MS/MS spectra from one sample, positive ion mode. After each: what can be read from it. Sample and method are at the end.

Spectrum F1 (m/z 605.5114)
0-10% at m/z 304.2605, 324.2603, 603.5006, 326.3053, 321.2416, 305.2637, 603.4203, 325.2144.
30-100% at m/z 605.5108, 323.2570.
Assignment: [M+Na]+ of C36H70O5; a weak lead is 12-(12-hydroxyoctadecanoyloxy)octadecanoic acid, CCCCCCC(O)CCCCCCCCCCC(=O)OC(CCCCCC)CCCCCCCCCCC(=O)O or something close to it. This ion alone may not settle the call. RT = 10.2 min.
Assigned peaks: m/z 605.5108 precursor; m/z 323.2570 C18H36NaO3+; m/z 321.2416 C18H34NaO3+

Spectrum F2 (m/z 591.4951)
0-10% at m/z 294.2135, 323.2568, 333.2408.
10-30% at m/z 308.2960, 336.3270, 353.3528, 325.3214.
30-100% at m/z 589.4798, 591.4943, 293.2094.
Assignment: Ion formula probably C35H68NaO5+. This scan alone may not settle the call. RT = 10.5 min

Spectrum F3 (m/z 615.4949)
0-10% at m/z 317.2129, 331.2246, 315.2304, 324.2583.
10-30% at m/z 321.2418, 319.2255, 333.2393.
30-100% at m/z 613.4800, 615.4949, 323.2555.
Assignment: Ion formula probably C37H68NaO5+. RT = 10.3 min

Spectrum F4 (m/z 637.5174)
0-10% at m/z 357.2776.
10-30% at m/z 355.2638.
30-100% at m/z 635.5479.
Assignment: Ion formula probably C42H69O4+. This scan alone may not settle the call. Much of the strong signal is not assigned to this ion. RT = 10.1 min

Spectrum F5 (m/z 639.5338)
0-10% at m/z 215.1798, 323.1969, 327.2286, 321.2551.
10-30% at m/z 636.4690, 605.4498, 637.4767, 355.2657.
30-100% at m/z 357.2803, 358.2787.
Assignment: Formula: undetermined. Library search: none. RT = 10.5 min

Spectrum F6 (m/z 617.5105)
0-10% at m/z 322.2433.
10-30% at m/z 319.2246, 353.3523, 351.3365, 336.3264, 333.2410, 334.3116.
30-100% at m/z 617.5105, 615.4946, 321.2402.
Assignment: Ion formula C37H70NaO5+; adduct and structure open. This scan alone may not settle the call. RT = 10.6 min

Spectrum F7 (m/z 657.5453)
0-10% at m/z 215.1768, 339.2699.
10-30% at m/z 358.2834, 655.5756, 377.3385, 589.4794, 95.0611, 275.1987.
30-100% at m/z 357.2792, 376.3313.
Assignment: Ion formula probably C42H73O5+. This scan alone may not settle the call. RT = 10.5 min

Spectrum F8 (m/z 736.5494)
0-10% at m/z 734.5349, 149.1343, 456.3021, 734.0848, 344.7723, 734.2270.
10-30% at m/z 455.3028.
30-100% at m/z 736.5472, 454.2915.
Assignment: Ion formula probably C44H75NNaO6+. This scan alone may not settle the call. RT = 9.9 min

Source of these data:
Organism or sample type: Homo sapiens
Acquired on: maXis
Preparation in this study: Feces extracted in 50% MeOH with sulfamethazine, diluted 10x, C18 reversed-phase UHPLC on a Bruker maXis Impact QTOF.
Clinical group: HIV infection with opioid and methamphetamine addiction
Material: feces
Extract: 50% methanol
Treatment: no buffer
Method: C18 RP-UHPLC, Bruker maXis Impact
Project: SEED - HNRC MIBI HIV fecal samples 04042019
